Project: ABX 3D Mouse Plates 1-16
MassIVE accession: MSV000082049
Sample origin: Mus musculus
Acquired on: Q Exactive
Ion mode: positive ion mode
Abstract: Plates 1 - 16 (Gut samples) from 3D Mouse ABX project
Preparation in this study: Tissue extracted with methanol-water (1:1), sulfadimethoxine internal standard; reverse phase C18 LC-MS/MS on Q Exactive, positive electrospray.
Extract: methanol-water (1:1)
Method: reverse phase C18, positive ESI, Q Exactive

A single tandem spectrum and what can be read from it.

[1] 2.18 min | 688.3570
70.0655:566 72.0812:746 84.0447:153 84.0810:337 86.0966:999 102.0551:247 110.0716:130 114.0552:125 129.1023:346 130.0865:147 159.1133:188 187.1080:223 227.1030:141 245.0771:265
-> Small ions: 159.1133 C7H15N2O2+, 130.0865 C6H12NO2+, 114.0552 C5H8NO2+, 110.0716 C5H8N3+, 102.0551 C4H8NO2+, 86.0966 C5H12N+, 84.0810 C5H10N+, 84.0447 C4H6NO+, 72.0812 C4H10N+, 70.0655 C4H8N+. Often a marker: 86.0966 (leucine or isoleucine immonium), 84.0810 (lysine or pipecolate immonium), 84.0447 (glutamate or glutamine fragment); isomers are possible. No formula scored well. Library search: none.
